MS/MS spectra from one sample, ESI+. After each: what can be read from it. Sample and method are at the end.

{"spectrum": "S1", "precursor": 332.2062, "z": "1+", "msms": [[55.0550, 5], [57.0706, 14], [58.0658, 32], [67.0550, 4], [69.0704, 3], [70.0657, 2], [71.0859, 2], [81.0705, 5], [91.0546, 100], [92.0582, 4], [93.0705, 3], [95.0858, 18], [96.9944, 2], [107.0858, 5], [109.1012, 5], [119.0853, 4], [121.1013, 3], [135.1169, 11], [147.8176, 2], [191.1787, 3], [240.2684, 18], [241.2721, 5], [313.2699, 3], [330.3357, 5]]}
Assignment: By mass alone: 135.1169 C10H15+, 109.1012 C8H13+, 107.0858 C8H11+, 95.0858 C7H11+, 91.0546 C7H7+, 81.0705 C6H9+. Formula: undetermined. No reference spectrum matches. Retention 5.4 min.

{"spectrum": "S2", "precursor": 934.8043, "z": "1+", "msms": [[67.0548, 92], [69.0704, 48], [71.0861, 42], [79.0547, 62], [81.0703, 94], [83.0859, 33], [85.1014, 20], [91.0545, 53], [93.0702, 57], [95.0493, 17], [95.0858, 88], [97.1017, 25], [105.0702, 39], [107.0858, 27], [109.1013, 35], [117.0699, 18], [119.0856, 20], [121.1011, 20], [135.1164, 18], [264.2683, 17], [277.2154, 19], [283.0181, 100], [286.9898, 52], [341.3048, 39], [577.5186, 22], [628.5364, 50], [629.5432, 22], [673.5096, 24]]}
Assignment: By mass alone: 95.0858 C7H11+, 93.0702 C7H9+, 91.0545 C7H7+, 81.0703 C6H9+, 79.0547 C6H7+, 71.0861 C5H11+, 69.0704 C5H9+, 67.0548 C5H7+. Formula: undetermined. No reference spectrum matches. Retention 5.5 min.

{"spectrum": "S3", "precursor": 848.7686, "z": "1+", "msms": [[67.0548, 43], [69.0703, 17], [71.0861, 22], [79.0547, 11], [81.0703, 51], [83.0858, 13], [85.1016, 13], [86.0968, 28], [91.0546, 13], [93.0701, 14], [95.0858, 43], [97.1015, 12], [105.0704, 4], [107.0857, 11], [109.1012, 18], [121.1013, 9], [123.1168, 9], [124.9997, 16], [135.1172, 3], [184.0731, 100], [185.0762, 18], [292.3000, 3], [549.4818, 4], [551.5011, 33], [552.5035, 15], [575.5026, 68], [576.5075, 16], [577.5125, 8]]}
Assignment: By mass alone: 109.1012 C8H13+, 95.0858 C7H11+, 93.0701 C7H9+, 86.0968 C5H12N+, 81.0703 C6H9+, 71.0861 C5H11+, 69.0703 C5H9+, 67.0548 C5H7+. Formula: undetermined. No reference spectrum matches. Retention 5.5 min.

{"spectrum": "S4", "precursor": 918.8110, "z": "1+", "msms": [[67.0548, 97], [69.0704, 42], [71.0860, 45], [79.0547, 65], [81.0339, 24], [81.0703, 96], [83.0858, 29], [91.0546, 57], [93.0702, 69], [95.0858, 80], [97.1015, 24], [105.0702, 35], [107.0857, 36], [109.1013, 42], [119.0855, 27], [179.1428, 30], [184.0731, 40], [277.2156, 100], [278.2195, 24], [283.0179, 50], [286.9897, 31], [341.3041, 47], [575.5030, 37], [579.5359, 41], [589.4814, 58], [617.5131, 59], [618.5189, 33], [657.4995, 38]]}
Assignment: By mass alone: 109.1013 C8H13+, 95.0858 C7H11+, 93.0702 C7H9+, 91.0546 C7H7+, 81.0703 C6H9+, 79.0547 C6H7+, 71.0860 C5H11+, 67.0548 C5H7+. Formula: undetermined. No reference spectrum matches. Retention 5.6 min.

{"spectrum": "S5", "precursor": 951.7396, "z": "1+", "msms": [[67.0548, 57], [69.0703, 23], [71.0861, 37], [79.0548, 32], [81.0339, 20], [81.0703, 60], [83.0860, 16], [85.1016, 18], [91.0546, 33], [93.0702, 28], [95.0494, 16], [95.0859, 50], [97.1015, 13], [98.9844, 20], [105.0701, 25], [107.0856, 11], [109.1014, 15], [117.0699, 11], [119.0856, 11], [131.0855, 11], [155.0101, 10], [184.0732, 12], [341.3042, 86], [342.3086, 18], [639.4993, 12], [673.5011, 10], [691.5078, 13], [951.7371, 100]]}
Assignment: By mass alone: 105.0701 C8H9+, 95.0859 C7H11+, 93.0702 C7H9+, 91.0546 C7H7+, 81.0703 C6H9+, 79.0548 C6H7+, 71.0861 C5H11+, 67.0548 C5H7+. Formula: undetermined. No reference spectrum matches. Retention 5.6 min.

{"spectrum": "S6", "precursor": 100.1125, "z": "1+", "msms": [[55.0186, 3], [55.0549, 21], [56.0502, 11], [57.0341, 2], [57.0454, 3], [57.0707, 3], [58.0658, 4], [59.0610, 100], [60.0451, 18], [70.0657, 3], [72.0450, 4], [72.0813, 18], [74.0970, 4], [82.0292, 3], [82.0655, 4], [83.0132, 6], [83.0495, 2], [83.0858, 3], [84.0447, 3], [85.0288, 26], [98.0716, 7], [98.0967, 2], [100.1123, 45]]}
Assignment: Mass differences fit C2H4 to 72.0813, C2H7N to 55.0549. By mass alone: 72.0813 C4H10N+. Formula: undetermined. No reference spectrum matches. Retention 5.7 min.

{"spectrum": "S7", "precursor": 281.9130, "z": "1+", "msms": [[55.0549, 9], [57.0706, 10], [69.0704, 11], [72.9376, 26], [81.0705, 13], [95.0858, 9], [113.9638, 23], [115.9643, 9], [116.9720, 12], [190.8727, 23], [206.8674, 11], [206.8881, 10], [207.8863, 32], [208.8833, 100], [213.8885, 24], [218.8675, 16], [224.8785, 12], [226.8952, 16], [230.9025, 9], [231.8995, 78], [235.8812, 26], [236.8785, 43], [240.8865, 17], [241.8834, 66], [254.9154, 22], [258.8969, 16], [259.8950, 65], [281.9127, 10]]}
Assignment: Reads as inorganic or metal-containing ion. Retention 5.7 min.

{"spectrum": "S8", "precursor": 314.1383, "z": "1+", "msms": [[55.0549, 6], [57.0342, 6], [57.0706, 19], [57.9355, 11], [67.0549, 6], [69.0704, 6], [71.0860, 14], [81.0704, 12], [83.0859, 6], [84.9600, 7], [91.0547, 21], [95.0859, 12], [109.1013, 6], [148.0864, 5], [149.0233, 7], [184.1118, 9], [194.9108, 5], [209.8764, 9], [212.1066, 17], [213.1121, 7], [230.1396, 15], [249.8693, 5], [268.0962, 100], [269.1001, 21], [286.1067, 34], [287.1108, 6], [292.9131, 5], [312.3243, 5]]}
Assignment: Mass differences fit C2H4 to 286.1067, C2H6O to 268.0962. Main product ions: 212.1066 C14H14NO+, 95.0859 C7H11+, 91.0547 C7H7+, 81.0704 C6H9+, 71.0860 C5H11+, 57.0706 C4H9+. Ion formula C18H20NO4+; adduct and structure open. Retention 5.8 min.

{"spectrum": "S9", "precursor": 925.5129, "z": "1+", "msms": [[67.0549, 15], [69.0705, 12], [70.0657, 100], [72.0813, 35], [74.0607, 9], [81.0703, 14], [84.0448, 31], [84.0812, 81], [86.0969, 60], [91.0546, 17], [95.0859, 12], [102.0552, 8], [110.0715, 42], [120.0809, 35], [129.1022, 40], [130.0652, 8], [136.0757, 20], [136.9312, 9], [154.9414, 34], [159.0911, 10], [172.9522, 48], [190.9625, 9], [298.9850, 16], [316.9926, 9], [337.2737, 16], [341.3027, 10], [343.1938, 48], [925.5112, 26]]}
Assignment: By mass alone: 129.1022 C6H13N2O+, 120.0809 C8H10N+, 110.0715 C5H8N3+, 86.0969 C5H12N+, 84.0812 C5H10N+, 84.0448 C4H6NO+, 72.0813 C4H10N+, 70.0657 C4H8N+. Formula: undetermined. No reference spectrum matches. Retention 5.9 min.

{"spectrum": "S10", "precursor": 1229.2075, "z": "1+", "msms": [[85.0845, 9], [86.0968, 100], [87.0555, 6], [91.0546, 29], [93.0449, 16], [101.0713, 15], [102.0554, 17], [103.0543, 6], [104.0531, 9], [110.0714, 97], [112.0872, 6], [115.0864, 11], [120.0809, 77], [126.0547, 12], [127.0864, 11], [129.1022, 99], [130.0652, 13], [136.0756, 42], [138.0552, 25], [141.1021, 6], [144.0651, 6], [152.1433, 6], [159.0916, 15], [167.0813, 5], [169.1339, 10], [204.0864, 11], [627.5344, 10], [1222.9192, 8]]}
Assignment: By mass alone: 138.0552 C7H8NO2+, 136.0756 C8H10NO+, 129.1022 C6H13N2O+, 120.0809 C8H10N+, 110.0714 C5H8N3+, 102.0554 C4H8NO2+, 91.0546 C7H7+, 86.0968 C5H12N+. Formula: undetermined. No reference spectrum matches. Retention 5.9 min.

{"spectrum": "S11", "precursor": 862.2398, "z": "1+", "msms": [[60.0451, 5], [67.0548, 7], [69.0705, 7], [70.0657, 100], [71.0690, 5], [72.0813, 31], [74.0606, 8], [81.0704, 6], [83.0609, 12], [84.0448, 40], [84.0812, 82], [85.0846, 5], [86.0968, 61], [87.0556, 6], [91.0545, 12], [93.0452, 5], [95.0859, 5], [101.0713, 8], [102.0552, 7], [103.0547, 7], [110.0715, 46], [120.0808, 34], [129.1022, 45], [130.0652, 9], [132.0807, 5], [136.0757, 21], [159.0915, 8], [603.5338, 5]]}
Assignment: By mass alone: 129.1022 C6H13N2O+, 120.0808 C8H10N+, 110.0715 C5H8N3+, 86.0968 C5H12N+, 84.0812 C5H10N+, 84.0448 C4H6NO+, 72.0813 C4H10N+, 70.0657 C4H8N+. Formula: undetermined. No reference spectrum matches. Retention 5.9 min.

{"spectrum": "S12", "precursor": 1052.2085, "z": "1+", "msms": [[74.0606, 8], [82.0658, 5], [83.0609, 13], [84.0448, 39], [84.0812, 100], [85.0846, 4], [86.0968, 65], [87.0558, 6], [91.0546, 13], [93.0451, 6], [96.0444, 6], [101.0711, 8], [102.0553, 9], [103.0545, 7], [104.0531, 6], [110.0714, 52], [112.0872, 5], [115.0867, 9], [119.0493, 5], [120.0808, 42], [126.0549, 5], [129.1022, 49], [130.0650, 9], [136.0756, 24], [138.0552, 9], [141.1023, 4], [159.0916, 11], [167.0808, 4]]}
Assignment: By mass alone: 136.0756 C8H10NO+, 129.1022 C6H13N2O+, 120.0808 C8H10N+, 110.0714 C5H8N3+, 86.0968 C5H12N+, 84.0812 C5H10N+, 84.0448 C4H6NO+, 83.0609 C4H7N2+. Formula: undetermined. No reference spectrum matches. Retention 5.9 min.

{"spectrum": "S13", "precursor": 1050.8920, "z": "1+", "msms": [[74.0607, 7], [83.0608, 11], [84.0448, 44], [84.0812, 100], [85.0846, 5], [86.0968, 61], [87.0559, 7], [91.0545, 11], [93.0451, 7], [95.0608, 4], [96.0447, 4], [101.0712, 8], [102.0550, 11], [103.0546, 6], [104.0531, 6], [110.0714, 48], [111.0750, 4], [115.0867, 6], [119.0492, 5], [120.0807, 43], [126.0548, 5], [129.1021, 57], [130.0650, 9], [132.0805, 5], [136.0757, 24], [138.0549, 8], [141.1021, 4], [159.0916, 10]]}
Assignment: By mass alone: 136.0757 C8H10NO+, 129.1021 C6H13N2O+, 120.0807 C8H10N+, 110.0714 C5H8N3+, 102.0550 C4H8NO2+, 86.0968 C5H12N+, 84.0812 C5H10N+, 84.0448 C4H6NO+. Formula: undetermined. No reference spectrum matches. Retention 6.0 min.

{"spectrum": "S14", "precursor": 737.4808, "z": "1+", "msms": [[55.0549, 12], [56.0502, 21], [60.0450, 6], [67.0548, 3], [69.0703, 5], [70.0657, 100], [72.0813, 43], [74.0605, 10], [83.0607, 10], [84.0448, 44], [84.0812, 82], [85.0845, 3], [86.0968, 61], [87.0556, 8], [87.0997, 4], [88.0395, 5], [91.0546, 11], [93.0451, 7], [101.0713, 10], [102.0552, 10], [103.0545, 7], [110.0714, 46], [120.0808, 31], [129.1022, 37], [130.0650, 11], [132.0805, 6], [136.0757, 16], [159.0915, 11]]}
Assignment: By mass alone: 129.1022 C6H13N2O+, 120.0808 C8H10N+, 110.0714 C5H8N3+, 86.0968 C5H12N+, 84.0812 C5H10N+, 84.0448 C4H6NO+, 72.0813 C4H10N+, 70.0657 C4H8N+. Tentative formulas, best first: C37H65N6O9+ (89% of fragment height). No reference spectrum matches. Retention 6.0 min.

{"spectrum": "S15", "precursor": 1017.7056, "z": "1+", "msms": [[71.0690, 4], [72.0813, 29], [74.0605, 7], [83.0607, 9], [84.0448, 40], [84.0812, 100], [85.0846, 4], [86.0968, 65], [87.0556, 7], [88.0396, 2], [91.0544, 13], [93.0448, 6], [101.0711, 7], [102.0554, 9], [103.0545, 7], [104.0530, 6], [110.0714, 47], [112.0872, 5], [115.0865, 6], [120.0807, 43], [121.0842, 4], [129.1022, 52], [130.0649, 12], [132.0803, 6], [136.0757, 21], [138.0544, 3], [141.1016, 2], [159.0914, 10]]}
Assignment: By mass alone: 136.0757 C8H10NO+, 129.1022 C6H13N2O+, 120.0807 C8H10N+, 110.0714 C5H8N3+, 86.0968 C5H12N+, 84.0812 C5H10N+, 84.0448 C4H6NO+, 72.0813 C4H10N+. Formula: undetermined. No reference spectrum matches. Retention 6.0 min.

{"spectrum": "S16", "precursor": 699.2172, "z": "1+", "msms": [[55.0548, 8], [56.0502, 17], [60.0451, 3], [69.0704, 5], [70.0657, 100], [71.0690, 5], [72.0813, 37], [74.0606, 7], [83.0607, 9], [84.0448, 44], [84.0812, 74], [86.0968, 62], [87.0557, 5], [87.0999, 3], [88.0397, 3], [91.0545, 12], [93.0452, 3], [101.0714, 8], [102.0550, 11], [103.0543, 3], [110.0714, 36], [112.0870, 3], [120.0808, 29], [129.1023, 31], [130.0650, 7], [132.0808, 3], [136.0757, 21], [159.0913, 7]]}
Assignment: By mass alone: 129.1023 C6H13N2O+, 120.0808 C8H10N+, 110.0714 C5H8N3+, 86.0968 C5H12N+, 84.0812 C5H10N+, 84.0448 C4H6NO+, 72.0813 C4H10N+, 70.0657 C4H8N+. Formula: undetermined. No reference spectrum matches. Retention 6.0 min.

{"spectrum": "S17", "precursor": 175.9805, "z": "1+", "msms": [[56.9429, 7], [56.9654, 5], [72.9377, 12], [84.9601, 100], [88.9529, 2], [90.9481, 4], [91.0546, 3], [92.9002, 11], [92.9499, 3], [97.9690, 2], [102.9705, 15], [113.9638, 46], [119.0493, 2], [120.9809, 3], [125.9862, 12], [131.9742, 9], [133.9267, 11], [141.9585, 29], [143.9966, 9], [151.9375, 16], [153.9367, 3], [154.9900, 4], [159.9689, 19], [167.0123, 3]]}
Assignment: Reads as inorganic or metal-containing ion. Retention 6.0 min.

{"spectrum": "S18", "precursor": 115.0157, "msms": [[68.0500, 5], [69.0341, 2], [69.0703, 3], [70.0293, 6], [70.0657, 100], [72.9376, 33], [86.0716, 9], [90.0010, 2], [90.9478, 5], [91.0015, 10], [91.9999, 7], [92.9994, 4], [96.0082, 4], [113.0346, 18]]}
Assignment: Formula: undetermined. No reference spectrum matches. Retention 6.0 min.

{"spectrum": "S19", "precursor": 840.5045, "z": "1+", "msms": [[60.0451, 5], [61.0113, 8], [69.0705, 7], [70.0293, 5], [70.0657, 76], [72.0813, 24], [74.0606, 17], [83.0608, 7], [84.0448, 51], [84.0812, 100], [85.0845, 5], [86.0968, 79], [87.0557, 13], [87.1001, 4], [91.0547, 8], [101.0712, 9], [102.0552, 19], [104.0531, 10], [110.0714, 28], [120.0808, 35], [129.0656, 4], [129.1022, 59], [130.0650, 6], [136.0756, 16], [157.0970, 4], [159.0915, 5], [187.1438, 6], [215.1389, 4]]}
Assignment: By mass alone: 129.1022 C6H13N2O+, 120.0808 C8H10N+, 110.0714 C5H8N3+, 86.0968 C5H12N+, 84.0812 C5H10N+, 84.0448 C4H6NO+, 72.0813 C4H10N+, 70.0657 C4H8N+. Formula: undetermined. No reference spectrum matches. Retention 6.1 min.

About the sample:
Mass spectrometer: Q Exactive Plus
Preparation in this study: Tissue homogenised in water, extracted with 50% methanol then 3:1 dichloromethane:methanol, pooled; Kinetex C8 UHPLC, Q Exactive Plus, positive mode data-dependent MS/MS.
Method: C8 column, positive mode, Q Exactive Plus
Run type: pooled QC
Project: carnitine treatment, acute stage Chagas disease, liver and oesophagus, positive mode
